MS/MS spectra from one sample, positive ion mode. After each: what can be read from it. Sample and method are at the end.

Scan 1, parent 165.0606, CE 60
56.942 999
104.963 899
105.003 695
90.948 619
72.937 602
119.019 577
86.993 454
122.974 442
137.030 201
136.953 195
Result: Likely magnesium adduct ion: MgC4H13O5+. A better scan would help confirm this. (p = 0.81) The spectrum may be mixed. Eluted at 7.8 min.

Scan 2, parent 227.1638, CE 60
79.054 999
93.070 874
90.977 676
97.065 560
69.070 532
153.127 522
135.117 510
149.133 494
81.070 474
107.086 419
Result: Fragment formulas: 93.070 C7H9+, 79.054 C6H7+. [M+H]+ of C13H22O3; best candidate, uncertain: Methyl dihydrojasmonate, CCCCCC1C(=O)CCC1CC(=O)OC. (p = 0.52) The spectrum may be mixed. Eluted at 8.5 min.
Chance of each structure for C13H22O3 [M+H]+: 0.52 Methyl dihydrojasmonate, CCCCCC1C(=O)CCC1CC(=O)OC; 0.48 not listed

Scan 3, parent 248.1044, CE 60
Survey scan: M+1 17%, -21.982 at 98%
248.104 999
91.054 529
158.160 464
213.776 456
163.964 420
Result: Ion formula C15H15NNaO+; adduct and structure open. This ion alone may not settle the call. Eluted at 8.0 min.

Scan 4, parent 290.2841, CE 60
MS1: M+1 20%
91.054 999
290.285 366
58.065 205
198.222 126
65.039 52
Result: Fragments: 198.222 C13H28N+, 91.054 C7H7+, 65.039 C5H5+, 58.065 C3H8N+. Likely benzyl-dimethyl-undecylazanium, CCCCCCCCCCC[N+](C)(C)Cc1ccccc1 or a close isomer (C20H36N, [M]+). Likely class: Benzene and substituted derivatives. (p = 0.75). Eluted at 8.7 min.
Chance of each structure for C20H36N [M]+: 0.75 benzyl-dimethyl-undecylazanium, CCCCCCCCCCC[N+](C)(C)Cc1ccccc1; 0.25 not listed

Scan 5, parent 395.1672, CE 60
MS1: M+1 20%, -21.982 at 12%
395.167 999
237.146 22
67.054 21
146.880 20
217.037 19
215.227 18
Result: Tentative composition C18H28NaO8+. Eluted at 7.7 min.

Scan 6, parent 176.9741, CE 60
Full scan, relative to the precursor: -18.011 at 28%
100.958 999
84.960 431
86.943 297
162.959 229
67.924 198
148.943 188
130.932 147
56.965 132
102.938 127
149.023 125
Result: Reads as inorganic or metal-containing ion. (p = 0.80). Eluted at 7.7 min.

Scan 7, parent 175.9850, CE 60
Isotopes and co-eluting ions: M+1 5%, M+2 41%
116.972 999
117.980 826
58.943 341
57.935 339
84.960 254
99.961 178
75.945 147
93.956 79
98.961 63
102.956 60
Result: Reads as inorganic or metal-containing ion. (p = 0.80). Eluted at 7.9 min.

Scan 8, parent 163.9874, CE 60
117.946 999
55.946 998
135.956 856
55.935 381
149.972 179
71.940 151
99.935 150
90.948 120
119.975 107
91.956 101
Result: Reads as inorganic or metal-containing ion. (p = 0.80). Eluted at 8.0 min.

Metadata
Sample origin: Cormus domestica
Instrument: Thermo Q Exactive Orbitrap
Preparation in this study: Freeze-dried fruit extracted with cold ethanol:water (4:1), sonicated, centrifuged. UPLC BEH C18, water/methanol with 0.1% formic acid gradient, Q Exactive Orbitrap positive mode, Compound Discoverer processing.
Time: T3 (ripening stage 3)
Extract: ethanol:water 4:1
Method: positive mode, data-dependent top5 MS2
Material: fruit
Sample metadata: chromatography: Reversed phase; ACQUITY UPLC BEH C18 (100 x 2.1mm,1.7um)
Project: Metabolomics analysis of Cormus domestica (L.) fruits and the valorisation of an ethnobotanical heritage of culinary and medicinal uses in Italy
